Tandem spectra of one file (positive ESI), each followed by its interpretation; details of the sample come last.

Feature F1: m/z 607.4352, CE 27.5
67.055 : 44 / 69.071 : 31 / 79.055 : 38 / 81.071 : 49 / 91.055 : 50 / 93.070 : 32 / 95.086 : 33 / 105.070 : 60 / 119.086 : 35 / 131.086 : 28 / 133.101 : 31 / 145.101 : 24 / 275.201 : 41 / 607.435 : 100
By mass alone: 145.101 C11H13+, 133.101 C10H13+, 131.086 C10H11+, 119.086 C9H11+, 105.070 C8H9+, 95.086 C7H11+, 93.070 C7H9+, 91.055 C7H7+. Possible markers: 91.055 (benzyl or tropylium).

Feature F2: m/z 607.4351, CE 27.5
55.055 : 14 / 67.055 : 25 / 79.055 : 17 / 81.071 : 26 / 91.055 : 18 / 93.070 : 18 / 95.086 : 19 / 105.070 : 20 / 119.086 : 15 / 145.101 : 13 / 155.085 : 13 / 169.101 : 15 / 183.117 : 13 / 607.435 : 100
By mass alone: 169.101 C13H13+, 155.085 C12H11+, 145.101 C11H13+, 119.086 C9H11+, 105.070 C8H9+, 95.086 C7H11+, 93.070 C7H9+, 91.055 C7H7+. Possible markers: 91.055 (benzyl or tropylium).

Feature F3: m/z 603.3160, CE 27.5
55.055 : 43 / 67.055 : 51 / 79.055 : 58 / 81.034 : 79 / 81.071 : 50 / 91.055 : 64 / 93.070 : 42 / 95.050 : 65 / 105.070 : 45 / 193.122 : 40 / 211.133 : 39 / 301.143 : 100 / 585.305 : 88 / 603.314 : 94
Ion formula probably C33H47O10+. Estimated probability 0.81.
Annotated peaks: 55.055: C4H7+; 67.055: C5H7+; 79.055: C6H7+; 81.034: C5H5O+; 81.071: C6H9+; 91.055: C7H7+; 93.070: C7H9+; 95.050: C6H7O+; 105.070: C8H9+; 193.122: C12H17O2+; 211.133: C12H19O3+; 585.305: C33H45O9+; 603.314: C33H47O10+ (precursor)

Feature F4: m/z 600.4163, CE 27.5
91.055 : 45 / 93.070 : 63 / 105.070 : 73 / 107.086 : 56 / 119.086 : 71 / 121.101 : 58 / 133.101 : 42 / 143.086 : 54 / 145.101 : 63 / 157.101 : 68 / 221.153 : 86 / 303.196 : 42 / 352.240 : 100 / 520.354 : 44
By mass alone: 157.101 C12H13+, 145.101 C11H13+, 143.086 C11H11+, 133.101 C10H13+, 121.101 C9H13+, 119.086 C9H11+, 107.086 C8H11+, 105.070 C8H9+, 93.070 C7H9+, 91.055 C7H7+. Possible markers: 91.055 (benzyl or tropylium).

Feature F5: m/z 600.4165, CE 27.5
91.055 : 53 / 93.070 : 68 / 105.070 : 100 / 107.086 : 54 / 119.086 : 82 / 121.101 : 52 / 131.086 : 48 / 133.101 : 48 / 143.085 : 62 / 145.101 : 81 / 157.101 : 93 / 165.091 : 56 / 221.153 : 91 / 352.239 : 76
By mass alone: 157.101 C12H13+, 145.101 C11H13+, 143.085 C11H11+, 133.101 C10H13+, 131.086 C10H11+, 121.101 C9H13+, 119.086 C9H11+, 107.086 C8H11+, 105.070 C8H9+, 93.070 C7H9+, 91.055 C7H7+. Possible markers: 91.055 (benzyl or tropylium). Ranked ion formulas (unconfirmed): C36H59NO4P+ 0.11.

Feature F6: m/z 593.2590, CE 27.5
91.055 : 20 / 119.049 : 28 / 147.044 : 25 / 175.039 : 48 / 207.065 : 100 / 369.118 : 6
Ion formula probably C30H41O12+. Estimated probability 0.84.
Annotated peaks: 91.055: C7H7+; 119.049: C8H7O+; 147.044: C9H7O2+; 175.039: C10H7O3+; 207.065: C11H11O4+; 369.118: C17H21O9+

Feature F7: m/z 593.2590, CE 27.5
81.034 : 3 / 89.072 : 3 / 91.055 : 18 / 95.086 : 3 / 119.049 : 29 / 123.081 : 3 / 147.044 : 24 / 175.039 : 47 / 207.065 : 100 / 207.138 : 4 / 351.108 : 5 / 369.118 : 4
Ion formula probably C30H41O12+. Estimated probability 0.84.
Annotated peaks: 91.055: C7H7+; 119.049: C8H7O+; 147.044: C9H7O2+; 175.039: C10H7O3+; 207.065: C11H11O4+; 351.108: C17H19O8+; 369.118: C17H21O9+

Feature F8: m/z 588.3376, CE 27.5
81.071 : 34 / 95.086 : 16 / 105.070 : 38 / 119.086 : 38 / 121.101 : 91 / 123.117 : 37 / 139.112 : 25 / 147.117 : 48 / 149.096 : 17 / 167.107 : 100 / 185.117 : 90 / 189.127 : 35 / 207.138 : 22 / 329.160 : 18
Ion formula probably C29H50NO11+. Estimated probability 0.57.
Annotated peaks: 81.071: C6H9+; 95.086: C7H11+; 105.070: C8H9+; 119.086: C9H11+; 121.101: C9H13+; 123.117: C9H15+; 139.112: C9H15O+; 147.117: C11H15+; 149.096: C10H13O+; 167.107: C10H15O2+; 185.117: C10H17O3+; 189.127: C13H17O+; 207.138: C13H19O2+; 329.160: C16H25O7+

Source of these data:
Study organism: Carya illinoinensis
Instrument: Q Exactive
Title: Reference metabolome of Carya illinoinensis, several tissues, redundant spectra removed
